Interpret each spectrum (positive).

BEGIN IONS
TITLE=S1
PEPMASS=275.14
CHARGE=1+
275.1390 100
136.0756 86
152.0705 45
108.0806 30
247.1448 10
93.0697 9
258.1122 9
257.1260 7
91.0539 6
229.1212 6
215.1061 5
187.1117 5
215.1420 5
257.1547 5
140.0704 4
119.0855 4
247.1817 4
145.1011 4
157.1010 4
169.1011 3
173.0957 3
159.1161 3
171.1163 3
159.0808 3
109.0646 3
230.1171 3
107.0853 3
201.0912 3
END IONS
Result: By mass alone: 152.0705 C8H10NO2+, 140.0704 C7H10NO2+, 136.0756 C8H10NO+, 108.0806 C7H10N+, 93.0697 C7H9+, 91.0539 C7H7+. Elutes at 7.0 min.

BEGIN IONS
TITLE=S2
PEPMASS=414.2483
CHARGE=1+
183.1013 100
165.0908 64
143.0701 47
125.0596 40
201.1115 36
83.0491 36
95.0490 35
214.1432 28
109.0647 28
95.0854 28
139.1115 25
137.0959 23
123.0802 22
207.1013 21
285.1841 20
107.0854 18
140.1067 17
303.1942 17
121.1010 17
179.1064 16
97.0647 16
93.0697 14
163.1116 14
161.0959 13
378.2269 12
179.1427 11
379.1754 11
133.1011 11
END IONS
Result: By mass alone: 163.1116 C11H15O+, 143.0701 C7H11O3+, 140.1067 C8H14NO+, 139.1115 C9H15O+, 137.0959 C9H13O+, 125.0596 C7H9O2+, 123.0802 C8H11O+, 121.1010 C9H13+, 109.0647 C7H9O+, 107.0854 C8H11+, 97.0647 C6H9O+, 95.0854 C7H11+, 95.0490 C6H7O+, 93.0697 C7H9+, 83.0491 C5H7O+. Elutes at 6.9 min.

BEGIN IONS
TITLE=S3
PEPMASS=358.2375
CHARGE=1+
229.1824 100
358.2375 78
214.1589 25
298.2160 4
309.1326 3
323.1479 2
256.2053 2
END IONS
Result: No annotation. Elutes at 7.2 min.

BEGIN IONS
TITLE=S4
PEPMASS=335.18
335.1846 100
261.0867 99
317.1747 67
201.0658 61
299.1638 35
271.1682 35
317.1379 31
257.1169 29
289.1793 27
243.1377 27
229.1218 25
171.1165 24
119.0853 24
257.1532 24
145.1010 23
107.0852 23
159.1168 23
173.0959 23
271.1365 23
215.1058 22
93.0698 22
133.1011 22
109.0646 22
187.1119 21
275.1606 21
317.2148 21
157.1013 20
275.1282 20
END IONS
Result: By mass alone: 171.1165 C13H15+, 159.1168 C12H15+, 157.1013 C12H13+, 119.0853 C9H11+, 109.0646 C7H9O+, 107.0852 C8H11+, 93.0698 C7H9+. Elutes at 7.2 min.

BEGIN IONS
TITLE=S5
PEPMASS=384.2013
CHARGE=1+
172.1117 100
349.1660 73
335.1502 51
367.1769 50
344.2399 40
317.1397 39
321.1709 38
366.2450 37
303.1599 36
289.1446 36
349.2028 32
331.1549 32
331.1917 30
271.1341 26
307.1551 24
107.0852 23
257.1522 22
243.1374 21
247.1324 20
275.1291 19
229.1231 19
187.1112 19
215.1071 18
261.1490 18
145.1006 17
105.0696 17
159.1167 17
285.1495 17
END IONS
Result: By mass alone: 172.1117 C12H14N+, 159.1167 C12H15+, 107.0852 C8H11+, 105.0696 C8H9+. Elutes at 7.2 min.

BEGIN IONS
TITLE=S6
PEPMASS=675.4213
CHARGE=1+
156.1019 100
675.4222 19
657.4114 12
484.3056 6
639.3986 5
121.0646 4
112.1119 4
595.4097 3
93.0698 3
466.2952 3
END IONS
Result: By mass alone: 156.1019 C8H14NO2+. Elutes at 7.1 min.

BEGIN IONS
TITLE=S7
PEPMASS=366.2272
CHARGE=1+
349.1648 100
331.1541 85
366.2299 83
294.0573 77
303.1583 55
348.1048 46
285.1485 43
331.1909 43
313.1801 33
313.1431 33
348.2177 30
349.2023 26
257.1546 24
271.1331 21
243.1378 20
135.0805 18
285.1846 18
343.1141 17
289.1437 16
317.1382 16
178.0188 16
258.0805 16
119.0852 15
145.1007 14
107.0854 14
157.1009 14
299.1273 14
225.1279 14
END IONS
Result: By mass alone: 157.1009 C12H13+, 135.0805 C9H11O+, 119.0852 C9H11+, 107.0854 C8H11+. Elutes at 6.9 min.

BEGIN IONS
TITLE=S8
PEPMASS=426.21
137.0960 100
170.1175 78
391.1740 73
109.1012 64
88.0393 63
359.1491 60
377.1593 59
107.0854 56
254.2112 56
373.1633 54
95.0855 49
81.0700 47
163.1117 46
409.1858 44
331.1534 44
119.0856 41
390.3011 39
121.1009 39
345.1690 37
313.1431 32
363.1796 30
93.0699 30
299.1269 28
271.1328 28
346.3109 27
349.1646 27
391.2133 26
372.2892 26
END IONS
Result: By mass alone: 170.1175 C9H16NO2+, 163.1117 C11H15O+, 137.0960 C9H13O+, 121.1009 C9H13+, 119.0856 C9H11+, 109.1012 C8H13+, 107.0854 C8H11+, 95.0855 C7H11+, 93.0699 C7H9+, 88.0393 C3H6NO2+, 81.0700 C6H9+. Elutes at 7.2 min.

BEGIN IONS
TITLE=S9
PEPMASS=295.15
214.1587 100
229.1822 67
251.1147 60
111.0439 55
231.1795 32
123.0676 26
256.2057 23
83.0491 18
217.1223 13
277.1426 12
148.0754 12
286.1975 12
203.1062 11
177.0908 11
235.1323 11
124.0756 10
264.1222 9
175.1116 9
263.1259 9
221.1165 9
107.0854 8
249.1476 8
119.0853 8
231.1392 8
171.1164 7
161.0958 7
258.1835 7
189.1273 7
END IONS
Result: By mass alone: 171.1164 C13H15+, 119.0853 C9H11+, 111.0439 C6H7O2+, 107.0854 C8H11+, 83.0491 C5H7O+. Elutes at 7.2 min.

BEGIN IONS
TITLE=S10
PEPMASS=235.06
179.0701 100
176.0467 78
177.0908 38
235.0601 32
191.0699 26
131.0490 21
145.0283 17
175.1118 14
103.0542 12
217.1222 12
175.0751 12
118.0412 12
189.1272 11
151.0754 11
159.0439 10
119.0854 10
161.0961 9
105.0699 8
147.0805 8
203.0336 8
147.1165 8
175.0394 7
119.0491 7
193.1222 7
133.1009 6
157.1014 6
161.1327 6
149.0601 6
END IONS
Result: By mass alone: 105.0699 C8H9+, 103.0542 C8H7+. Elutes at 7.2 min.

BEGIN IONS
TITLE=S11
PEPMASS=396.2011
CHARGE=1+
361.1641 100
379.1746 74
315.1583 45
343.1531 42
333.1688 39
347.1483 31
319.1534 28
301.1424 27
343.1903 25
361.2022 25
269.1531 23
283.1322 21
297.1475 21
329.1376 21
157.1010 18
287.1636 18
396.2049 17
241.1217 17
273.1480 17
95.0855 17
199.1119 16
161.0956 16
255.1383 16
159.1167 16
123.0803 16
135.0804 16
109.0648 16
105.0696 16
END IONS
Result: By mass alone: 159.1167 C12H15+, 157.1010 C12H13+, 135.0804 C9H11O+, 123.0803 C8H11O+, 109.0648 C7H9O+, 105.0696 C8H9+, 95.0855 C7H11+. Elutes at 6.9 min.

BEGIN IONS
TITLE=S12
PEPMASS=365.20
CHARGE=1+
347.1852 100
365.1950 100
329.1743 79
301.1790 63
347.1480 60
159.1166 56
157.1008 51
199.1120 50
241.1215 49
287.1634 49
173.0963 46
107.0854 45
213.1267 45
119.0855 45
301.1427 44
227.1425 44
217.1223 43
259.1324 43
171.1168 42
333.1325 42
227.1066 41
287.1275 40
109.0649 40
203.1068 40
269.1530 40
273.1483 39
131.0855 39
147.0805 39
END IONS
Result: Reads as calcium adduct ion (CaC16H36NO3Cl+). (p = 0.70). Elutes at 7.1 min.

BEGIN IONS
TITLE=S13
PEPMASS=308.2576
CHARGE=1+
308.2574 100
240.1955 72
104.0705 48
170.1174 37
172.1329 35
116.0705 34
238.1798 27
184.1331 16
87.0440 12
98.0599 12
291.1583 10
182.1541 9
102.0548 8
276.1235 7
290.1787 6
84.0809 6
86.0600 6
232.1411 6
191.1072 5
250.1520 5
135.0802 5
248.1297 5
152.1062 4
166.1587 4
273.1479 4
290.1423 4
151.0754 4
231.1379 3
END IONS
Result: By mass alone: 172.1329 C9H18NO2+, 170.1174 C9H16NO2+, 166.1587 C11H20N+, 135.0802 C9H11O+, 116.0705 C5H10NO2+, 104.0705 C4H10NO2+, 102.0548 C4H8NO2+, 98.0599 C5H8NO+, 87.0440 C4H7O2+, 86.0600 C4H8NO+, 84.0809 C5H10N+. Elutes at 7.0 min.

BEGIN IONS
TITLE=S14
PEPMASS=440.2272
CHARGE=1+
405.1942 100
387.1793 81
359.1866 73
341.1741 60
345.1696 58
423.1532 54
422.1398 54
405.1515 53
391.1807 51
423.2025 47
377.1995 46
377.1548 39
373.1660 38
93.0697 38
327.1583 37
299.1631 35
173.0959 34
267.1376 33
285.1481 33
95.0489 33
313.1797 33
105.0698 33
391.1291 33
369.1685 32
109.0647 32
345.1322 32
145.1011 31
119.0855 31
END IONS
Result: By mass alone: 119.0855 C9H11+, 109.0647 C7H9O+, 105.0698 C8H9+, 95.0489 C6H7O+, 93.0697 C7H9+. Elutes at 6.9 min.

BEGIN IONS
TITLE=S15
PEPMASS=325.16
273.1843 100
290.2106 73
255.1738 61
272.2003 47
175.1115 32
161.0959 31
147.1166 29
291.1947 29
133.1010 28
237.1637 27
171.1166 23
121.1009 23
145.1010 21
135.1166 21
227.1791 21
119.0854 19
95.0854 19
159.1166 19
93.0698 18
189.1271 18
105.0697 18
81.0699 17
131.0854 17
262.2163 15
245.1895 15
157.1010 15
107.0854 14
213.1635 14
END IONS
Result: By mass alone: 171.1166 C13H15+, 159.1166 C12H15+, 157.1010 C12H13+, 147.1166 C11H15+, 135.1166 C10H15+, 131.0854 C10H11+, 121.1009 C9H13+, 119.0854 C9H11+, 107.0854 C8H11+, 105.0697 C8H9+, 95.0854 C7H11+, 93.0698 C7H9+, 81.0699 C6H9+. Elutes at 6.9 min.

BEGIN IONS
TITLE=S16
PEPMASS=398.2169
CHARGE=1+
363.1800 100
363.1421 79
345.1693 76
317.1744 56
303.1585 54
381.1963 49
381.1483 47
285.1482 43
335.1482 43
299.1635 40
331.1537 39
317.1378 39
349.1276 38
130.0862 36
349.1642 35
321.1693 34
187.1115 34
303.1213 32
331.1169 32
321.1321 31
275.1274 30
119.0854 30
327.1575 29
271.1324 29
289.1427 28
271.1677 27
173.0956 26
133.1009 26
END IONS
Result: By mass alone: 130.0862 C6H12NO2+, 119.0854 C9H11+. Elutes at 6.8 min.

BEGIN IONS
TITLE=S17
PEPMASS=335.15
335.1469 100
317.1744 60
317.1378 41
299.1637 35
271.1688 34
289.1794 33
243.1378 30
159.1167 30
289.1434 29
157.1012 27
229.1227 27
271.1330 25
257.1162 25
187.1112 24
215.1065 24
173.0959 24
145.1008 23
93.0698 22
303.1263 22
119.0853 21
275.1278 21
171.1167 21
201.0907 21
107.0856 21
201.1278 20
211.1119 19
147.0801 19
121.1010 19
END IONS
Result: By mass alone: 171.1167 C13H15+, 159.1167 C12H15+, 157.1012 C12H13+, 121.1010 C9H13+, 119.0853 C9H11+, 107.0856 C8H11+, 93.0698 C7H9+. Elutes at 6.8 min.

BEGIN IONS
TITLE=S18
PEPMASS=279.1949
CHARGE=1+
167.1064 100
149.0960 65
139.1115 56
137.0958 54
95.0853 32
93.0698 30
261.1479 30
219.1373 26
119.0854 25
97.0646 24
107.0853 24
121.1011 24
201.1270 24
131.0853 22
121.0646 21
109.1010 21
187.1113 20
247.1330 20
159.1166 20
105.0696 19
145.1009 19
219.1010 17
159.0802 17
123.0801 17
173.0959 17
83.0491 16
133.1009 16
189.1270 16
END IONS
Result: By mass alone: 159.1166 C12H15+, 149.0960 C10H13O+, 139.1115 C9H15O+, 137.0958 C9H13O+, 131.0853 C10H11+, 123.0801 C8H11O+, 121.1011 C9H13+, 121.0646 C8H9O+, 119.0854 C9H11+, 109.1010 C8H13+, 107.0853 C8H11+, 105.0696 C8H9+, 97.0646 C6H9O+, 95.0853 C7H11+, 93.0698 C7H9+, 83.0491 C5H7O+. Elutes at 6.9 min.

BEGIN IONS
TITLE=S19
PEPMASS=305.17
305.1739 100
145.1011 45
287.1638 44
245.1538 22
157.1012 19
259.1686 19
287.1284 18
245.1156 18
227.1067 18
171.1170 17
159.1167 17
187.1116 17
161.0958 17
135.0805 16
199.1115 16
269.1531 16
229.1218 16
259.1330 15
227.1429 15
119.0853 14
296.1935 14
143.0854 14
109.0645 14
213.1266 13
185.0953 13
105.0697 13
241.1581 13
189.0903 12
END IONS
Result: Reads as calcium adduct ion (CaC13H31NO2S+). (p = 0.53). Elutes at 7.1 min.
